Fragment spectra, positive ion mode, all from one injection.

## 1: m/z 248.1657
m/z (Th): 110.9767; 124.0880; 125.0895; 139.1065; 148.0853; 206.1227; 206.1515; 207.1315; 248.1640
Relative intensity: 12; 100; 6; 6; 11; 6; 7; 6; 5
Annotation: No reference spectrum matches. Ranked ion formulas (unconfirmed): C15H22NO2+ (35% of fragment height). tR 7.9 min.

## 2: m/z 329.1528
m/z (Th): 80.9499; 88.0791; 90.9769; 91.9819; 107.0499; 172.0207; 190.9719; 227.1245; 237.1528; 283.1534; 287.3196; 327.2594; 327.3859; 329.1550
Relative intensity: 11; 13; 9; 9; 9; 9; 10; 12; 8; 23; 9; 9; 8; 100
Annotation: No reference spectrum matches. No formula scored well. Small ions: 107.0499 C7H7O+. tR 9.7 min.

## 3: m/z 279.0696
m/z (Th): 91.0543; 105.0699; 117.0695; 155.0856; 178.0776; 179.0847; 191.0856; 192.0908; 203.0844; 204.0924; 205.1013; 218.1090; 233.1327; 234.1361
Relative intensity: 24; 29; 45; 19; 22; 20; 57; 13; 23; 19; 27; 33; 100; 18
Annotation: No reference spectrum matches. No formula scored well. Small ions: 155.0856 C12H11+, 117.0695 C9H9+, 105.0699 C8H9+, 91.0543 C7H7+. Often a marker: 91.0543 (benzyl or tropylium); isomers are possible. tR 4.3 min.

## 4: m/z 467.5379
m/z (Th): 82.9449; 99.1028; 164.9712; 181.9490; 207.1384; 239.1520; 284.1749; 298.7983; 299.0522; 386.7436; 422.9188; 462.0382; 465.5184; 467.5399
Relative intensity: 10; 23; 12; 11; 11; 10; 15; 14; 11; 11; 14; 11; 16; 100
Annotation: Tentative composition C32H68N+. The selected precursor is its M+1 isotope peak. tR 7.9 min.

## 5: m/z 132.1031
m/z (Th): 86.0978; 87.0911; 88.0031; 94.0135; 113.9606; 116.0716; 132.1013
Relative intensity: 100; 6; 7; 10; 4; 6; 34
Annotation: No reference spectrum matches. No formula scored well. Mass differences fit CH2O2 to 86.0978. tR 7.5 min.

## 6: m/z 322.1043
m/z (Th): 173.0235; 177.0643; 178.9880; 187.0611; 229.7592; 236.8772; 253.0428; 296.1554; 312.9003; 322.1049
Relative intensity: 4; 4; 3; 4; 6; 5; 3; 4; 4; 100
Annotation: Ion formula C17H17NNaO4+; adduct and structure open. This ion alone may not settle the call. tR 4.5 min.

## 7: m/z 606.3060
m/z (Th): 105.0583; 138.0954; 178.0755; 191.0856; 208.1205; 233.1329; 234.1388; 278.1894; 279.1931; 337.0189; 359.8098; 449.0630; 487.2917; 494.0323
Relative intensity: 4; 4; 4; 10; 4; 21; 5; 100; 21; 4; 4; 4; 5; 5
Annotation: Tentative composition C30H49NNaO8S+. This ion alone may not settle the call. (p = 0.81). tR 4.1 min.

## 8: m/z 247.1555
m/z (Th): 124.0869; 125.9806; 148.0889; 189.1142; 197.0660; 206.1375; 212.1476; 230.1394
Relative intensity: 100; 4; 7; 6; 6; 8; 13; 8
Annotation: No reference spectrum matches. Ranked ion formulas (unconfirmed): C13H19N4O+ (53% of fragment height). tR 7.4 min.

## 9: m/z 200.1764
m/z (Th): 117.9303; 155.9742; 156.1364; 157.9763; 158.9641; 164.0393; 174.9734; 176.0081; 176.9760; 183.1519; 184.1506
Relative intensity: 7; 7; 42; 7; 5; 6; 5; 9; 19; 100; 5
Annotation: Tentative composition C10H22N3O+. This spectrum alone may not be enough to confirm it. tR 3.3 min.

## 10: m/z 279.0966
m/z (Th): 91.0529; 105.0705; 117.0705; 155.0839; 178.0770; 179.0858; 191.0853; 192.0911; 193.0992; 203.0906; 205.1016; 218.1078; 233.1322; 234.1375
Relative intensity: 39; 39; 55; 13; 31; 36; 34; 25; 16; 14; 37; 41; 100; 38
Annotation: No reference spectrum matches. No formula scored well. Small ions: 117.0705 C9H9+, 105.0705 C8H9+. tR 4.5 min.

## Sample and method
Source given for the study: Homo sapiens
Acquired on: maXis
Study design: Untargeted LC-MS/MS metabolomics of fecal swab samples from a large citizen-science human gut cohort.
Dataset: AmericanGut3K dataset
Tags: Fecal
Accession: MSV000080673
